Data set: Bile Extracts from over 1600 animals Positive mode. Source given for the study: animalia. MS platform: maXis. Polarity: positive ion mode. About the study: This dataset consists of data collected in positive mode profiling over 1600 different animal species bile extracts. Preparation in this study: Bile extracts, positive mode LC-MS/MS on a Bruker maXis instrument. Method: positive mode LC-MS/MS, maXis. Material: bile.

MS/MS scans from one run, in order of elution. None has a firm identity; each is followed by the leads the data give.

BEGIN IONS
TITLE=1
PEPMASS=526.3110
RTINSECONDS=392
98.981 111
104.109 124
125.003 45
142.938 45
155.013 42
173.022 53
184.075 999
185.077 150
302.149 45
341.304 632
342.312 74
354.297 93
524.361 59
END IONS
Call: Likely the lipid LPS 18:0 (C24H48NO9P, [M+H]+). Estimated probability 0.75.
Peak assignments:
- 354.297 C21H40NO3+
- 341.304 C21H41O3+
- 184.075 C12H10NO+

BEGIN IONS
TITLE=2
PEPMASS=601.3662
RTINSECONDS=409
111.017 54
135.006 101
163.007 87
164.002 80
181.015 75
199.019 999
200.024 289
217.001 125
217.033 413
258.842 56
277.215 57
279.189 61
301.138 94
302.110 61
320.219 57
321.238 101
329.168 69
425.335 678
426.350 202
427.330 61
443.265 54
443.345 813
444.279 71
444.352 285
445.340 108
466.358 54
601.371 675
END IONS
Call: Ion formula probably C33H54NaO8+. Estimated probability 0.67.
Peak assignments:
- 601.371 precursor
- 445.340 C30H46NaO+
- 443.345 C27H48NaO3+
- 425.335 C27H46NaO2+
- 321.238 C18H34NaO3+
- 301.138 C16H22NaO4+
- 135.006 C5H4NaO3+
Candidates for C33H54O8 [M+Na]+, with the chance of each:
- CC(C)CC(=O)CC(C)C1CCC2C3CCC4CC(OC5OC(C(=O)O)C(O)C(O)C5O)CCC4(C)C3CCC12C, p=11%
- something else, p=89%

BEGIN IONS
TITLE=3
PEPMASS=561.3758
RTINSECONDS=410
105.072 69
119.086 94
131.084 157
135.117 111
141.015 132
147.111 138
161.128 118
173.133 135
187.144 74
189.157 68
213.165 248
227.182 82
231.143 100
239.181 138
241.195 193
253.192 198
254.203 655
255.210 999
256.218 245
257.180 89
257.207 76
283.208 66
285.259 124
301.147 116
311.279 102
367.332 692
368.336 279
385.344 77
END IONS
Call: Ion formula probably C33H53O7+. Estimated probability 0.66.
Peak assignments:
- 385.344 C27H45O+
- 367.332 C27H43+
- 285.259 C21H33+
- 255.210 C19H27+
- 241.195 C18H25+
- 239.181 C18H23+
- 213.165 C16H21+
- 173.133 C13H17+
- 135.117 C10H15+
- 131.084 C10H11+
- 119.086 C9H11+
Candidates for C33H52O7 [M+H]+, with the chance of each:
- Vitamin D3 glucosiduronate, C=C1CCC(OC2OC(C(=O)O)C(O)C(O)C2O)CC1=CC=C1CCCC2(C)C1CCC2C(C)CCCC(C)C, p=17%
- something else, p=83%

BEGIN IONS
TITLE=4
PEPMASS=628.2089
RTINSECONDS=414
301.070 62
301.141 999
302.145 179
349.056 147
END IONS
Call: Unassigned.

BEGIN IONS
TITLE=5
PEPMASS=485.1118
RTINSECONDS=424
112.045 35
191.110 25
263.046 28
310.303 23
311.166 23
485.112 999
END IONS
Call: The ion is C23H21F3N2NaO3S+. This ion alone may not settle the call.

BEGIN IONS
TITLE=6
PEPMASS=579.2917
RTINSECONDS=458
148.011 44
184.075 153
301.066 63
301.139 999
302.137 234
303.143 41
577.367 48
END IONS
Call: Ion formula probably C32H44NaO8+. Estimated probability 0.86.
Peak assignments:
- 301.139 C16H22NaO4+

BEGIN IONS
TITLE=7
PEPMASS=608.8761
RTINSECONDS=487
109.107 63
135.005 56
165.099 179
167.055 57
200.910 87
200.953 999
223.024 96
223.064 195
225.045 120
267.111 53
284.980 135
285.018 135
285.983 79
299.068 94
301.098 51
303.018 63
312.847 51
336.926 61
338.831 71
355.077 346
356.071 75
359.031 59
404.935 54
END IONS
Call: Likely inorganic or metal-containing ion. A better scan would help confirm this. Estimated probability 0.78.

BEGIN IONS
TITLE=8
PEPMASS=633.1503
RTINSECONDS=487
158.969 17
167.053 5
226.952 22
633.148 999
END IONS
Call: Likely siloxane background ion. A better scan would help confirm this. Estimated probability 0.93.

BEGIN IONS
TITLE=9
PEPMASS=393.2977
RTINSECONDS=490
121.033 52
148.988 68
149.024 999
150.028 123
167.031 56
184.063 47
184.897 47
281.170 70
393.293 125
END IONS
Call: Likely formula C22H42O4 ([M+Na]+, ion C22H42NaO4+).

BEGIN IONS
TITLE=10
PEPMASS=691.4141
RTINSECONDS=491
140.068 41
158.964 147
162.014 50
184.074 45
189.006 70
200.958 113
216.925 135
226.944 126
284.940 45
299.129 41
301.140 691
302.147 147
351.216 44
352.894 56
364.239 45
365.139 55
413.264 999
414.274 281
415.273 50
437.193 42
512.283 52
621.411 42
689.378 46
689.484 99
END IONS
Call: Ion formula probably C40H60NaO8+. A better scan would help confirm this. Estimated probability 0.71.
Peak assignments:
- 301.140 C16H22NaO4+
- 299.129 C18H19O4+

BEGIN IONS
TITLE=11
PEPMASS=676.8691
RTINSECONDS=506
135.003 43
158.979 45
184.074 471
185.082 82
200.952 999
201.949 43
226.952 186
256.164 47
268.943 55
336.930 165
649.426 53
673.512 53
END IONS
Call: Likely inorganic or metal-containing ion. Estimated probability 0.80.

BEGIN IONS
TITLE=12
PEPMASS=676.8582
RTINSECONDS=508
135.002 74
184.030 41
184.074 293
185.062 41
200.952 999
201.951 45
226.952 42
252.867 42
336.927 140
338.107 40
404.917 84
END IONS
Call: Likely inorganic or metal-containing ion. Estimated probability 0.80.

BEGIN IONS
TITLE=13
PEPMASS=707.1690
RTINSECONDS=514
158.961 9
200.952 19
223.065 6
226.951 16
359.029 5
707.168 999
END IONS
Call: Likely siloxane background ion. A better scan would help confirm this. Estimated probability 0.93.

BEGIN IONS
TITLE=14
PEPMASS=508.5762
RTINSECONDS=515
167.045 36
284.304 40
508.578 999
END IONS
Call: Ion formula probably C35H74N+. A better scan would help confirm this.

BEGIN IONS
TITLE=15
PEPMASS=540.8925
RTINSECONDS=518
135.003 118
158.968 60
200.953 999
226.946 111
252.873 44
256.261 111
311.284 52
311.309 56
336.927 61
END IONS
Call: Likely inorganic or metal-containing ion. Estimated probability 0.80.

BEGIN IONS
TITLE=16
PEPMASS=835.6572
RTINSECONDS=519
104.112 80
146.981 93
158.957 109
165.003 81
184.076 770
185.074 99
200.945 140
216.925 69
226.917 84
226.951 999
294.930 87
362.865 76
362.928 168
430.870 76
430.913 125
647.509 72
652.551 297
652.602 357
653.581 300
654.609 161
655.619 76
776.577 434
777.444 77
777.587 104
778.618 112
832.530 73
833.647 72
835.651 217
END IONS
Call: Ion formula probably C47H93N2NaO6P+. A better scan would help confirm this.

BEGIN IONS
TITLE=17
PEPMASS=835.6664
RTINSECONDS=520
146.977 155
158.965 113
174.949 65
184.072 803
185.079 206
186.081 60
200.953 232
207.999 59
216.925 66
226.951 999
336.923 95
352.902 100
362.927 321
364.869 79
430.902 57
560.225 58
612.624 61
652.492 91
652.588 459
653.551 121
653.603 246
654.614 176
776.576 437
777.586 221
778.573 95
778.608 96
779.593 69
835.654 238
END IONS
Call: Ion formula probably C49H92N2O6P+. A better scan would help confirm this.

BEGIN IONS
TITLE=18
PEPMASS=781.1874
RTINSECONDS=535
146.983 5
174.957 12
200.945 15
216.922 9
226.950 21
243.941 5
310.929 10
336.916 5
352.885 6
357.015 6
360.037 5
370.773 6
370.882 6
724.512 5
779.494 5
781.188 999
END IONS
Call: Likely siloxane background ion. A better scan would help confirm this. Estimated probability 0.93.

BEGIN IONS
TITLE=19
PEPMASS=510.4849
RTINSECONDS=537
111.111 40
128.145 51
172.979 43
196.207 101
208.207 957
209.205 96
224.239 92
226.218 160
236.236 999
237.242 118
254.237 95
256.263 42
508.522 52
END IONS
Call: Tentatively the lipid Cer 32:1;O2 (C32H63NO3, [M+H]+). Estimated probability 0.55.
Peak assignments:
- 256.263 C16H34NO+
- 236.236 C16H30N+
- 226.218 C14H28NO+
- 224.239 C15H30N+
- 208.207 C14H26N+
- 196.207 C13H26N+
